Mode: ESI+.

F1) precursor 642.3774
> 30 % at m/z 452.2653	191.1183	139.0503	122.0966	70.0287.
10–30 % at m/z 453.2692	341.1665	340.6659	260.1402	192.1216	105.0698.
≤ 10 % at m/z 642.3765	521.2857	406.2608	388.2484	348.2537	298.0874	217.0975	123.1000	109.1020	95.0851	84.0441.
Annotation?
Fragments with one fitting formula: 139.0503 C6H7N2O2+, 122.0966 C8H12N+, 105.0698 C8H9+, 95.0851 C7H11+, 70.0287 C3H4NO+. tR 13.0 min.

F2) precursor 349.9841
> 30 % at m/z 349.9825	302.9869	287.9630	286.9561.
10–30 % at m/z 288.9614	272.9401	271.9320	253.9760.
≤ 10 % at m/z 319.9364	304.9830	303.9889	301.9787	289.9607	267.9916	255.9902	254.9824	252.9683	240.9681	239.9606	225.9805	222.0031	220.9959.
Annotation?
Reads as inorganic or metal-containing ion. Confidence 0.80. tR 11.9 min.

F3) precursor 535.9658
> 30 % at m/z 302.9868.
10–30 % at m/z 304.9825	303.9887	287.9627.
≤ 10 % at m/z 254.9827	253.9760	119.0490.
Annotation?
Reads as inorganic or metal-containing ion. Confidence 0.80. tR 11.6 min.

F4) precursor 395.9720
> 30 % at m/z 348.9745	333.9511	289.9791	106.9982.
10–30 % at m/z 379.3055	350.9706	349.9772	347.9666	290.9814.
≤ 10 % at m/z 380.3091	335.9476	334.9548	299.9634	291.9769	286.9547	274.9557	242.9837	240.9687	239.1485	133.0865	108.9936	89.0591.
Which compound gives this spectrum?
Reads as inorganic or metal-containing ion. Confidence 0.80. tR 11.5 min.

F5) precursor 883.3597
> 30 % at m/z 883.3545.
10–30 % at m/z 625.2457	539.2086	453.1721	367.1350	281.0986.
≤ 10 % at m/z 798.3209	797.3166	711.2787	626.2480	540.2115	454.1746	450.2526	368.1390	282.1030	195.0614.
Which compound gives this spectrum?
Fragments: 797.3166 C36H54NaO18+, 539.2086 C24H36NaO12+, 453.1721 C20H30NaO10+, 367.1350 C16H24NaO8+, 281.0986 C12H18NaO6+. Ion formula probably C40H60NaO20+. Likely class: Carboxylic acids and derivatives. Confidence 0.89. tR 12.4 min.

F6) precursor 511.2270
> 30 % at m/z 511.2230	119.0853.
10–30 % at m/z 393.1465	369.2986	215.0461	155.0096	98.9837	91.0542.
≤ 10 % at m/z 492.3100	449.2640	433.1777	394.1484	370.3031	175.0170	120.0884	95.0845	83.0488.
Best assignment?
Ion formula probably C29H36O6P+. This scan alone may not settle the call. Confidence 0.76. tR 11.6 min.

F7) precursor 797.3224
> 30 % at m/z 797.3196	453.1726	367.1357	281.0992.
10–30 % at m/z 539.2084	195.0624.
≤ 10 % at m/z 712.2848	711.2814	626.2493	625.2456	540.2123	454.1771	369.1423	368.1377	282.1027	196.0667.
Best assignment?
Likely formula C36H54O18 ([M+Na]+, ion C36H54NaO18+). Likely class: Carboxylic acids and derivatives. Confidence 0.90. tR 11.9 min.
Structure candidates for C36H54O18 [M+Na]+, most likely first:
CC1CC(=O)OC(C)CC(=O)OC(C)CC(=O)OC(C)CC(=O)OC(C)CC(=O)OC(C)CC(=O)OC(C)CC(=O)OC(C)CC(=O)OC(C)CC(=O)O1 (in silico) 18%
none of these 82%

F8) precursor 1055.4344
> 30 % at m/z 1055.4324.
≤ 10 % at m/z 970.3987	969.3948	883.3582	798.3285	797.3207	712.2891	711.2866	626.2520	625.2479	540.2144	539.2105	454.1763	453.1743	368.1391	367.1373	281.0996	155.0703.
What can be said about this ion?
Ion formula probably C48H72NaO24+. Likely class: Carboxylic acids and derivatives. Confidence 0.76. tR 13.2 min.

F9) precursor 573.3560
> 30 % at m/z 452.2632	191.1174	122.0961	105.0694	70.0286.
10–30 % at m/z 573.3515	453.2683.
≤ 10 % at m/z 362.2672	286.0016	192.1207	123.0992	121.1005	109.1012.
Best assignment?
Fragments with one fitting formula: 122.0961 C8H12N+, 105.0694 C8H9+, 70.0286 C3H4NO+. tR 12.6 min.

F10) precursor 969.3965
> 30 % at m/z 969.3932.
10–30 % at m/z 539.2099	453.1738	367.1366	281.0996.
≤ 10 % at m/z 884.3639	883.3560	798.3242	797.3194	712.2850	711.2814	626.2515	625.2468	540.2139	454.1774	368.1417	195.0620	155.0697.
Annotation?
Fragments: 711.2814 C32H48NaO16+, 367.1366 C16H24NaO8+, 281.0996 C12H18NaO6+. Likely formula C44H66O22 ([M+Na]+, ion C44H66NaO22+). Confidence 0.84. tR 12.8 min.
Structure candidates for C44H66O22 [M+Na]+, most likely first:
CC1CC(=O)OC(C)CC(=O)OC(C)CC(=O)OC(C)CC(=O)OC(C)CC(=O)OC(C)CC(=O)OC(C)CC(=O)OC(C)CC(=O)OC(C)CC(=O)OC(C)CC(=O)OC(C)CC(=O)O1 (in silico) 18%
none of these 82%

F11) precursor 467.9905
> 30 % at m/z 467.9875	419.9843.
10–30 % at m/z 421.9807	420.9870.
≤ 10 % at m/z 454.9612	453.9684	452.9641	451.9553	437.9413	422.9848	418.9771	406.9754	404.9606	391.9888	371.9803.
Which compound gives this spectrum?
Reads as inorganic or metal-containing ion. Confidence 0.80. tR 12.6 min.

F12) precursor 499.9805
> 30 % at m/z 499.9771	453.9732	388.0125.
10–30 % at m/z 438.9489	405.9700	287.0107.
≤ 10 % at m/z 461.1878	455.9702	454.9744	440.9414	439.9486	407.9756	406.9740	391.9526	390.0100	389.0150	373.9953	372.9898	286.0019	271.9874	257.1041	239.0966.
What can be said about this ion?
Reads as inorganic or metal-containing ion. This scan alone may not settle the call. Confidence 0.78. tR 11.6 min.

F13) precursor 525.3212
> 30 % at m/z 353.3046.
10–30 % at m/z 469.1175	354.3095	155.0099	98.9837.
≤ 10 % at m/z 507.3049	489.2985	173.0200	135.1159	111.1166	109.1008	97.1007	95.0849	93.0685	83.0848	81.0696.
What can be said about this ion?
Fragment formulas: 353.3046 C22H41O3+, 98.9837 H4O4P+. Likely formula C25H49O9P ([M+H]+, ion C25H50O9P+). Likely class: Glycerophospholipids. Confidence 0.97. tR 12.5 min.

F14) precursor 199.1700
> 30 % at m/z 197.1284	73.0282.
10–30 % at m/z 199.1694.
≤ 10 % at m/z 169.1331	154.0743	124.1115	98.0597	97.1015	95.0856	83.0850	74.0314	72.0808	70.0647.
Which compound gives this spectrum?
Likely the lipid FA 12:1 (C12H22O2, [M+H]+). Confidence 0.85. tR 12.2 min.

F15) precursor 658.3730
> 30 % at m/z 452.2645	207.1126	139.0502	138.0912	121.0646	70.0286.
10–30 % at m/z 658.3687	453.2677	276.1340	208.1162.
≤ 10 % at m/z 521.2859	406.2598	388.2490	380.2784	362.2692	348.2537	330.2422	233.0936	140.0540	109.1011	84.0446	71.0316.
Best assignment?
Fragments with one fitting formula: 139.0502 C6H7N2O2+, 138.0912 C8H12NO+, 121.0646 C8H9O+, 70.0286 C3H4NO+. tR 11.8 min.

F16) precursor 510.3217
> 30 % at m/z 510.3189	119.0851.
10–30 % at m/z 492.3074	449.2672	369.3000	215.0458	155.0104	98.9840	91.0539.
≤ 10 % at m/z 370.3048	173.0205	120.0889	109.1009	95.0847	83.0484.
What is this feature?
Precursor loses H2O to 492.3074, C2H8NO4P to 369.3000. Ion formula probably C24H49NO8P+. This scan alone may not settle the call. Confidence 0.66. tR 11.6 min.

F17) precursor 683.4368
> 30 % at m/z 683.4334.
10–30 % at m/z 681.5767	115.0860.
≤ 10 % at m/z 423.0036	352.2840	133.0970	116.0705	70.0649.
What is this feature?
Fragments with one fitting formula: 133.0970 C5H13N2O2+, 116.0705 C5H10NO2+, 115.0860 C5H11N2O+, 70.0649 C4H8N+. tR 12.7 min.

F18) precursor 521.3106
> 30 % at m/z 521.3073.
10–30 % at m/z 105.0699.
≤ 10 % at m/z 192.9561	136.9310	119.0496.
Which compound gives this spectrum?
Ion formula probably C27H46NaO8+. This scan alone may not settle the call. Confidence 0.85. tR 13.0 min.

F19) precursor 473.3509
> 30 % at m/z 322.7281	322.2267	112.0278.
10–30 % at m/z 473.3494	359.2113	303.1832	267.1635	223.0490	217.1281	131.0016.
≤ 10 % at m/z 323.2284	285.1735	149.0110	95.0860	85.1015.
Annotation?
Fragments with one fitting formula: 95.0860 C7H11+, 85.1015 C6H13+. tR 13.0 min.

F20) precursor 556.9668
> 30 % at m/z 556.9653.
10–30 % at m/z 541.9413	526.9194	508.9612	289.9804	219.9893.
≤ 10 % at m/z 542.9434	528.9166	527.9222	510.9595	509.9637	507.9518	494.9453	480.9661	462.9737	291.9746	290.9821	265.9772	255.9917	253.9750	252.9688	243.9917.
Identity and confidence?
Reads as inorganic or metal-containing ion. Confidence 0.80. tR 13.2 min.

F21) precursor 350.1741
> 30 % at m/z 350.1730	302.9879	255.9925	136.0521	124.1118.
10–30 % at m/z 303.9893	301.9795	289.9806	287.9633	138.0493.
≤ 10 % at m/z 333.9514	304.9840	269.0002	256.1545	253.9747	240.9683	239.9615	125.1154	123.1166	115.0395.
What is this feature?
Fragments with one fitting formula: 124.1118 C8H14N+, 123.1166 C9H15+. tR 11.5 min.

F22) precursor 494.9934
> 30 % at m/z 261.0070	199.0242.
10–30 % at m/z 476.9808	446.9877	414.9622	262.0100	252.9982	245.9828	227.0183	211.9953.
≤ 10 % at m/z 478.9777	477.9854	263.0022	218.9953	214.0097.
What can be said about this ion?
Reads as iron adduct ion (FeC18H17NO10S+). Confidence 0.52. tR 11.8 min.

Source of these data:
Sample origin: Burkholderia
Mass spectrometer: impact
Sample: medium: LB; strain: Burkholderia cenocepacia J2315; genotype: wild type; extract: ethyl acetate
Project: Burkholderia trimethoprim LB
